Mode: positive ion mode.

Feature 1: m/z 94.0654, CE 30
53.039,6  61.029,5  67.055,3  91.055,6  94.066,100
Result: Tentative composition C6H8N+. It comes off at 11.2 min.

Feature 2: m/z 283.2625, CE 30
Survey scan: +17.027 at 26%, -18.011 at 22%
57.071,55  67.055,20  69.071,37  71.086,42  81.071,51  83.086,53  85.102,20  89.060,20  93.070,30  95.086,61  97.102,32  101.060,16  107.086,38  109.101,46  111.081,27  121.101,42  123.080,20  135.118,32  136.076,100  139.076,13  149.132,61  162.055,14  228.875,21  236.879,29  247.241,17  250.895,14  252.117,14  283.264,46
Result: Likely formula C18H34O2 ([M+H]+, ion C18H35O2+). It comes off at 11.2 min.
Peaks: 57.071 C4H9+; 67.055 C5H7+; 69.071 C5H9+; 71.086 C5H11+; 81.071 C6H9+; 83.086 C6H11+; 85.102 C6H13+; 93.070 C7H9+; 95.086 C7H11+; 97.102 C7H13+; 101.060 C5H9O2+; 107.086 C8H11+; 109.101 C8H13+; 111.081 C7H11O+; 121.101 C9H13+; 123.080 C8H11O+; 135.118 C10H15+; 283.264 C18H35O2+ precursor

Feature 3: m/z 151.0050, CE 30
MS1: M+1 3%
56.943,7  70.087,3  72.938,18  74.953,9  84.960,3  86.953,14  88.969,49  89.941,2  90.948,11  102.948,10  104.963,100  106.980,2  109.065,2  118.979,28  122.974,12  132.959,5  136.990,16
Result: Likely inorganic or metal-containing ion. It comes off at 11.2 min.

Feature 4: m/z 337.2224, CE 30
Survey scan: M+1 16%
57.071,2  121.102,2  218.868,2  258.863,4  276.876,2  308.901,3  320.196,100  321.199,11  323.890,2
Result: Tentative composition C17H29N4O3+. Another ion of the same compound would help confirm this. It comes off at 11.2 min.

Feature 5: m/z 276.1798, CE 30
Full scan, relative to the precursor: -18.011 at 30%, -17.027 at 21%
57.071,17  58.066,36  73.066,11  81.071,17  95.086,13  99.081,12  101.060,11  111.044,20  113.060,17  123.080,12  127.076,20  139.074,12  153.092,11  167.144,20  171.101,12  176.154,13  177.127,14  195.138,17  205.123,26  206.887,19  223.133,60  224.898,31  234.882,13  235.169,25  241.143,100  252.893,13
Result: The ion is C13H26NO5+. It comes off at 11.2 min.
Peaks: 57.071 C4H9+; 73.066 C4H9O+; 81.071 C6H9+; 95.086 C7H11+; 99.081 C6H11O+; 101.060 C5H9O2+; 111.044 C6H7O2+; 113.060 C6H9O2+; 123.080 C8H11O+; 127.076 C7H11O2+; 167.144 C11H19O+; 195.138 C12H19O2+ (loss of CH7NO3); 205.123 C13H17O2+ (loss of H9NO3); 223.133 C13H19O3+ (loss of 2 H2O + NH3)

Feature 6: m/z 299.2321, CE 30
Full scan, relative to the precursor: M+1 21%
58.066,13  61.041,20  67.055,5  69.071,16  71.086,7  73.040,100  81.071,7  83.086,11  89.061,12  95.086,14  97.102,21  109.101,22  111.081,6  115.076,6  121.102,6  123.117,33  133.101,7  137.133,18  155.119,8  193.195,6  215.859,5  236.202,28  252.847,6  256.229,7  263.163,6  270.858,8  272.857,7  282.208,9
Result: Tentative composition C16H31N2O3+. It comes off at 11.2 min.
Peaks: 58.066 C3H8N+; 67.055 C5H7+; 69.071 C5H9+; 71.086 C5H11+; 73.040 C2H5N2O+; 81.071 C6H9+; 83.086 C6H11+; 95.086 C7H11+; 97.102 C7H13+; 109.101 C8H13+; 111.081 C7H11O+; 115.076 C6H11O2+; 121.102 C9H13+; 123.117 C9H15+; 133.101 C10H13+; 137.133 C10H17+; 155.119 C8H15N2O+; 193.195 C14H25+; 236.202 C15H26NO+ (loss of CH5NO2); 256.229 C15H30NO2+ (loss of HNCO); 282.208 C16H28NO3+ (loss of NH3)

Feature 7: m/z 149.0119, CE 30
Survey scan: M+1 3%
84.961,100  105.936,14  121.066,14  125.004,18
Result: Likely inorganic or metal-containing ion. It comes off at 11.3 min.

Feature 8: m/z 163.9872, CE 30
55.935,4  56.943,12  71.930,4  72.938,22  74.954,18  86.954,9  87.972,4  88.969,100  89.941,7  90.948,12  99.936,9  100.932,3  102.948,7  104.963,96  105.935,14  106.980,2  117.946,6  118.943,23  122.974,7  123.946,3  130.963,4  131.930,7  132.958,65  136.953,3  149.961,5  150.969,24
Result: Likely inorganic or metal-containing ion. It comes off at 11.3 min.

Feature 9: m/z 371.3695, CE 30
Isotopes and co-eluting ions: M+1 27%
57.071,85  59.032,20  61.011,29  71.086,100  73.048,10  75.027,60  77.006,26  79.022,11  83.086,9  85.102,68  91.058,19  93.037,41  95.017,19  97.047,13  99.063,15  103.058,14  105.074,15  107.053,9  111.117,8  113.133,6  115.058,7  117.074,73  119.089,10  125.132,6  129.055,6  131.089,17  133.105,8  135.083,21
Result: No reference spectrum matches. No confident formula. Low-mass fragments fit 129.055 C6H9O3+, 125.132 C9H17+, 113.133 C8H17+, 111.117 C8H15+, 85.102 C6H13+, 83.086 C6H11+, 71.086 C5H11+. It comes off at 11.3 min.

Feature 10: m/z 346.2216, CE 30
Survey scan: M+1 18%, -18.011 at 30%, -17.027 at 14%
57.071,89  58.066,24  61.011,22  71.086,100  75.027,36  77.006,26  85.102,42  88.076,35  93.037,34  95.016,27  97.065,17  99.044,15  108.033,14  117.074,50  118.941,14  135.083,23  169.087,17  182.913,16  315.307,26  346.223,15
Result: Tentative composition C17H32NO6+. This scan alone may not settle the call. It comes off at 11.3 min.
Chance of each structure for C17H28O6 [M+NH4]+: Cyclohexane-1,2-dicarboxylic mono carboxyisooctyl ester, CC(CCCOC(=O)C1CCCCC1C(=O)O)CCCC(=O)O: 0.18; something else: 0.82
Peaks: 57.071 C4H9+; 58.066 C3H8N+; 71.086 C5H11+; 85.102 C6H13+; 88.076 C4H10NO+; 97.065 C6H9O+; 99.044 C5H7O2+; 169.087 C9H13O3+; 346.223 C17H32NO6+ precursor

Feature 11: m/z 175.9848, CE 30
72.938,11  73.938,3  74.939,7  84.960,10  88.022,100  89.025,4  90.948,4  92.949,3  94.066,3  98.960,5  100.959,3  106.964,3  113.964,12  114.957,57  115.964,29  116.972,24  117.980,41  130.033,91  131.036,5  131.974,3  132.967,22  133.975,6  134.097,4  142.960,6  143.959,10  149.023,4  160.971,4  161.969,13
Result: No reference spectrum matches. No confident formula. Neutral losses: CH4O to 143.959, C2H4O2 to 115.964. It comes off at 11.3 min.

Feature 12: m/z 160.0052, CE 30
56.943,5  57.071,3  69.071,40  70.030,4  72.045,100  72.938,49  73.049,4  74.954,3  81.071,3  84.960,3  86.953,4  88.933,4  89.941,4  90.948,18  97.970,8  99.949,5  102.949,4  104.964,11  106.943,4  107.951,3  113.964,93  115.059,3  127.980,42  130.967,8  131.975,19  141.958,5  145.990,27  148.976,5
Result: Likely inorganic or metal-containing ion. It comes off at 11.3 min.

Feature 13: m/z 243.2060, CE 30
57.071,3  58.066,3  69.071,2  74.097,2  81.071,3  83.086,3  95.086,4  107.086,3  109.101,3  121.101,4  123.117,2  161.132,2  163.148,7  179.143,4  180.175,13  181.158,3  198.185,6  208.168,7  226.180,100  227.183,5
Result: Tentative composition C13H27N2O2+. The call may need more than this one scan. It comes off at 11.3 min.

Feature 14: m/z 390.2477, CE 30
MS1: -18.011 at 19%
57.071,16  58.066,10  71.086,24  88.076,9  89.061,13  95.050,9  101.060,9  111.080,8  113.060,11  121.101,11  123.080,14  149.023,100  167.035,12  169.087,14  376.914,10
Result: The ion is C19H36NO7+. This scan alone may not settle the call. It comes off at 11.3 min.
Peaks: 57.071 C4H9+; 71.086 C5H11+; 89.061 C4H9O2+; 95.050 C6H7O+; 101.060 C5H9O2+; 111.080 C7H11O+; 113.060 C6H9O2+; 121.101 C9H13+; 123.080 C8H11O+; 149.023 C8H5O3+; 167.035 C8H7O4+; 169.087 C9H13O3+

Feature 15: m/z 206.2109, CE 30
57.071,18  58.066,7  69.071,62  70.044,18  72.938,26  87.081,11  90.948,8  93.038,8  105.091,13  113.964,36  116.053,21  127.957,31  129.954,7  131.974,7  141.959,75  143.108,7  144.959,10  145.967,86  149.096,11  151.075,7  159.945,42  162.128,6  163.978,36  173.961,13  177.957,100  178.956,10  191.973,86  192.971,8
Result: Likely formula C11H24O2 ([M+NH4]+, ion C11H28NO2+). Some main peaks are unassigned, so the spectrum may be mixed. It comes off at 11.3 min.

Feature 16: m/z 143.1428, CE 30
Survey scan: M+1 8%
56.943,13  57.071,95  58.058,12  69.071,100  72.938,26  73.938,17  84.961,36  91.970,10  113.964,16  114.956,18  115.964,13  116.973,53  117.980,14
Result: The ion is C9H19O+. Another ion of the same compound would help confirm this. It comes off at 11.3 min.

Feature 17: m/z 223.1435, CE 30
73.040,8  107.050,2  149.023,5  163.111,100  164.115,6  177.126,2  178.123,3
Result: Tentative composition C12H19N2O2+. The call may need more than this one scan. It comes off at 11.3 min.

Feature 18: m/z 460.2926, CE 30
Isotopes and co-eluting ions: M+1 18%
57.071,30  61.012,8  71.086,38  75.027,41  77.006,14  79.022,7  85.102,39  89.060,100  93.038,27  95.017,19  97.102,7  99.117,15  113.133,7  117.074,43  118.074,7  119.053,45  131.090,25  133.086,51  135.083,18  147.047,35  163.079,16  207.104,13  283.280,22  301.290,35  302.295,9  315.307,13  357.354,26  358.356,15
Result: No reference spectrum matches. No confident formula. Low-mass fragments fit 133.086 C6H13O3+, 113.133 C8H17+, 99.117 C7H15+, 97.102 C7H13+, 89.060 C4H9O2+, 85.102 C6H13+, 71.086 C5H11+. Possible markers: 133.086 (polyethylene glycol unit), 89.060 (polyethylene glycol unit). It comes off at 11.3 min.

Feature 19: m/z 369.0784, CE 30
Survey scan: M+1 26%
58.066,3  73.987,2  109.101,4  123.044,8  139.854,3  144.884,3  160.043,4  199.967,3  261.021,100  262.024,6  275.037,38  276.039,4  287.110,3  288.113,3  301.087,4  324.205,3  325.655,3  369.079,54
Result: Tentative composition C20H17O5S+. It comes off at 11.4 min.
Chance of each structure for C20H16O5S [M+H]+: Cc1cc(C(=C2C=CC(=O)C=C2)c2ccccc2S(=O)(=O)O)ccc1O: 0.09; COc1ccc(C(=C2C=CC(=O)C=C2)c2ccccc2S(=O)(=O)O)cc1 (in silico): 0.07; something else: 0.84
Peaks: 123.044 C7H7O2+; 261.021 C13H9O4S+; 369.079 C20H17O5S+ precursor

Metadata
Organism: Homo sapiens
MS platform: Agilent 6545 QTOF
Preparation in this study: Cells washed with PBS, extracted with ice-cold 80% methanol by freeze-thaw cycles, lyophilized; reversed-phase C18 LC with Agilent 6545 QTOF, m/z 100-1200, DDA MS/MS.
Extract: 80% methanol
Strain: MDA-MB-231
Material: breast cancer cells
Genotype: KDM2B knockdown (shKDM2B)
Run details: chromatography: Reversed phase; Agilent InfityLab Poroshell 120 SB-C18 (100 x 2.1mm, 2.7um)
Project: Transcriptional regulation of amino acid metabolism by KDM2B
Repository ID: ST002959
